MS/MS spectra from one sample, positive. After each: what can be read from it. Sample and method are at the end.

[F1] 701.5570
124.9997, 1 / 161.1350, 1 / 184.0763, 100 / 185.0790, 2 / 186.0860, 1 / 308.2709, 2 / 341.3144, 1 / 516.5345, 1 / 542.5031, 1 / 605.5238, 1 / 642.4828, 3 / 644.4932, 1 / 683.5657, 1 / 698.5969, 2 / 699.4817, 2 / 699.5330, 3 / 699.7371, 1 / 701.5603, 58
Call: Ion C39H78N2O6P+, likely [M+H]+ of C39H77N2O6P; structure open. A better scan would help confirm this. RT = 11.7 min

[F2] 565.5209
83.0844, 4 / 95.0864, 7 "C7H11+" / 97.1014, 7 "C7H13+" / 109.1019, 6 "C8H13+" / 125.0945, 4 / 135.1188, 7 "C10H15+" / 149.1312, 8 / 163.1488, 5 "C12H19+" / 219.2124, 16 "C16H27+" / 237.2253, 29 "C16H29O+" / 283.2645, 100 "C18H35O2+" / 284.2702, 20 / 285.2735, 5 / 562.3915, 4 / 562.4916, 10 / 563.3407, 11 / 563.4290, 5 / 563.4948, 7
Call: Best ion formula, uncertain: C36H69O4+. RT = 11.6 min

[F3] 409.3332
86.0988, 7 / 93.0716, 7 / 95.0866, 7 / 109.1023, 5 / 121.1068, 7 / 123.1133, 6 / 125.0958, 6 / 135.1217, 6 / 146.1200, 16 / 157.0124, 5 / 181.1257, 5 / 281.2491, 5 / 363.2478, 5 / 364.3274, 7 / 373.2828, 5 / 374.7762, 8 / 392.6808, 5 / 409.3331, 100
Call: Best ion formula, uncertain: C25H45O4+. Possibly formed in the source. RT = 11.5 min

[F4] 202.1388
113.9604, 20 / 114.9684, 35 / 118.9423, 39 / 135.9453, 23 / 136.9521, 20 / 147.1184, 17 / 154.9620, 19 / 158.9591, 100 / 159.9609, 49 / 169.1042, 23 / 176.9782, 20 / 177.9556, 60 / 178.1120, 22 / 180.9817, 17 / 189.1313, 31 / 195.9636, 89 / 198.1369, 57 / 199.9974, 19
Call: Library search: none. No confident formula. RT = 15.0 min

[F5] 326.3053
81.0697, 16 "C6H9+" / 85.0999, 19 / 97.1014, 28 "C7H13+" / 105.0493, 18 / 109.1023, 19 "C8H13+" / 121.1034, 39 "C9H13+" / 149.1350, 19 "C11H17+" / 161.1325, 21 "C12H17+" / 167.1439, 21 "C11H19O+" / 245.2261, 46 "C18H29+ (loss of C2H11NO2)" / 247.2460, 74 "C18H31+ (loss of C2H9NO2)" / 257.2505, 65 "C16H33O2+ (loss of C4H7N)" / 263.2441, 24 / 265.2637, 53 / 285.2806, 100 "C18H37O2+ (loss of C2H3N)" / 286.2758, 15 "C17H36NO2+ (loss of C3H4)" / 311.2908, 21 / 322.7693, 18
Call: Best ion formula, uncertain: C20H40NO2+. RT = 15.0 min

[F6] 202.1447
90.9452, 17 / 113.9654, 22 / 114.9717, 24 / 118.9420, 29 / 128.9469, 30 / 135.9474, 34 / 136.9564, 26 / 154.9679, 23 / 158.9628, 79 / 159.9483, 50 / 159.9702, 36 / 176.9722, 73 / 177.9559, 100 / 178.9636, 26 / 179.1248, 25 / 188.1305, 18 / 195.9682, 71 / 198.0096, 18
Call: Best ion formula, uncertain: C10H20NO3+. This spectrum alone may not be enough to confirm it. Much of the strong signal is not assigned to this ion. RT = 15.0 min

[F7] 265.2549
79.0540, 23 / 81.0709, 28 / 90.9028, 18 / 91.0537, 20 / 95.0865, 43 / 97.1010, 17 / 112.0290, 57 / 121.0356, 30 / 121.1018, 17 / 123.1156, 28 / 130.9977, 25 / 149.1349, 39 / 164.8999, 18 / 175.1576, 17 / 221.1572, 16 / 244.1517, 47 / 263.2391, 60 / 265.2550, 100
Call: Best ion formula, uncertain: C18H33O+. Possibly formed in the source. Much of the strong signal is not assigned to this ion. RT = 15.0 min

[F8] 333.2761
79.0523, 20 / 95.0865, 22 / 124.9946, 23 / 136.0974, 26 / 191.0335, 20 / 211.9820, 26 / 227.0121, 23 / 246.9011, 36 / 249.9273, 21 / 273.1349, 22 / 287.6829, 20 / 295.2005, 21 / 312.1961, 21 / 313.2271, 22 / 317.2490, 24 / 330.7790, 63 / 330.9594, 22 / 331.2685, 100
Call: Best ion formula, uncertain: C20H38NaO2+. This ion alone may not settle the call. Much of the strong signal is not assigned to this ion. RT = 15.0 min

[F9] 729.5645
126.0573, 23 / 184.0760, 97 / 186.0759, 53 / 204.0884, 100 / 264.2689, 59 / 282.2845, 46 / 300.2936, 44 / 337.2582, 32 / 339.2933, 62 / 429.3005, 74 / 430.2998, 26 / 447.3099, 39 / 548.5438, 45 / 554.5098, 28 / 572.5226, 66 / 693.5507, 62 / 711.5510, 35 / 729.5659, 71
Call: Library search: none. Ranked ion formulas (unconfirmed): C40H77N2O9+, score 0.27. Precursor loses H2O to 711.5510. By mass alone: 126.0573 C6H8NO2+. RT = 11.7 min

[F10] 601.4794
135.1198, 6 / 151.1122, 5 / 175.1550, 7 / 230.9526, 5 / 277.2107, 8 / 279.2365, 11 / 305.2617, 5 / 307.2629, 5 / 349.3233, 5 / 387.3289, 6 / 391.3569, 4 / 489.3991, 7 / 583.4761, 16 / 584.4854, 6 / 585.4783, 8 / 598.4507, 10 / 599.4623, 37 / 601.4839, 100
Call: Best ion formula, uncertain: C36H66NaO5+. This ion alone may not settle the call. RT = 12.0 min

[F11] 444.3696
95.0870, 23 "C7H11+" / 135.1177, 10 "C10H15+" / 145.0880, 88 "C7H13O3+" / 149.0966, 23 "C10H13O+" / 151.0762, 20 "C9H11O2+" / 164.0909, 10 / 165.0945, 18 / 177.0927, 15 "C11H13O2+" / 187.1176, 12 / 247.2456, 10 / 339.2937, 100 "C21H39O3+" / 340.2936, 24 / 401.3861, 9 / 409.3316, 99 "C25H45O4+ (loss of H2O + NH3)" / 410.3366, 27 / 425.3855, 11 / 429.3743, 55 / 430.3837, 9
Call: Best ion formula, uncertain: C25H50NO5+. RT = 11.5 min

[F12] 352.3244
81.0690, 32 "C6H9+" / 95.0860, 18 "C7H11+" / 109.1020, 19 "C8H13+" / 123.1187, 26 "C9H15+" / 125.1411, 12 / 135.1212, 21 / 137.1327, 16 "C10H17+" / 149.1387, 27 / 151.1132, 17 "C10H15O+" / 151.1474, 15 / 165.1257, 16 / 193.2079, 13 / 271.2369, 13 / 289.2536, 25 "C20H33O+ (loss of C2H9NO)" / 312.3264, 17 / 335.2941, 100 "C22H39O2+ (loss of NH3)" / 336.3028, 44 / 350.2691, 14
Call: Best ion formula, uncertain: C22H42NO2+. RT = 12.0 min

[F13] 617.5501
83.0880, 8 / 95.0869, 16 "C7H11+" / 121.1002, 11 / 123.1187, 17 "C9H15+" / 150.1342, 10 / 163.1495, 9 "C12H19+" / 179.1444, 11 "C12H19O+" / 245.2301, 55 "C18H29+" / 246.2310, 8 / 263.2404, 100 "C18H31O+" / 264.2418, 23 / 279.2326, 8 "C18H31O2+" / 291.2106, 9 "C22H27+" / 309.2807, 92 "C20H37O2+" / 310.2859, 10 / 615.4248, 9 / 615.4748, 13 / 617.5479, 16 "C40H73O4+ (precursor)"
Call: Best ion formula, uncertain: C40H73O4+. This ion alone may not settle the call. RT = 11.7 min

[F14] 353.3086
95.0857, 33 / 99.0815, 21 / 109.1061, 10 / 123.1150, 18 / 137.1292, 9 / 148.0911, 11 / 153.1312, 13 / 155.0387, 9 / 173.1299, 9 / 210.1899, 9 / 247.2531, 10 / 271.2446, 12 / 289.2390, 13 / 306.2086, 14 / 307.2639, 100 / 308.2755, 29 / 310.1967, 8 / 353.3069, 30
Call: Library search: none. Ranked ion formulas (unconfirmed): C22H41O3+, score 0.51. Assuming C22H41O3+: fragments: 307.2639 C20H35O2+, 271.2446 C20H31+, 99.0815 C6H11O+, 95.0857 C7H11+. RT = 11.0 min

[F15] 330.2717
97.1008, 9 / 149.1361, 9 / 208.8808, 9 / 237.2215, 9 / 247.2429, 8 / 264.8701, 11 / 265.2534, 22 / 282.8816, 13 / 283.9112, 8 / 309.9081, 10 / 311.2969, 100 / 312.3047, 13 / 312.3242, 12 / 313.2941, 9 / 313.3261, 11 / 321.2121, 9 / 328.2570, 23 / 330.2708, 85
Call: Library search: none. No confident formula. By mass alone: 97.1008 C7H13+. RT = 15.0 min

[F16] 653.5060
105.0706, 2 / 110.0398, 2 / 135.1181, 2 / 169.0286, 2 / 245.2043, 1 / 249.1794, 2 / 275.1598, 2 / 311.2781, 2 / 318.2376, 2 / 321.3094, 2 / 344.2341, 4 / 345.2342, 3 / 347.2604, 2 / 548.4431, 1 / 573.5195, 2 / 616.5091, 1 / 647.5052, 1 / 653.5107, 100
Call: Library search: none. No confident formula. By mass alone: 135.1181 C10H15+, 105.0706 C8H9+. RT = 14.3 min

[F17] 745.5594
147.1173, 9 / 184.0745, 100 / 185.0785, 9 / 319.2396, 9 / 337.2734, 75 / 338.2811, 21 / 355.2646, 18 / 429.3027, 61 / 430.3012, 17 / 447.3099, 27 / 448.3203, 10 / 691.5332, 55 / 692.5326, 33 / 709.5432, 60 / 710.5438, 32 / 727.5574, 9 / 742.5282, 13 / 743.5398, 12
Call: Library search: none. No confident formula. Precursor loses 2 H2O to 709.5432, 3 H2O to 691.5332. RT = 10.9 min

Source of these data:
Sample origin: Mus musculus
MS platform: maXis
Preparation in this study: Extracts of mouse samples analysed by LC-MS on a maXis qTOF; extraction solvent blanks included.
Model: MUP-uPA
Genotype: Cd8a knockout
Project: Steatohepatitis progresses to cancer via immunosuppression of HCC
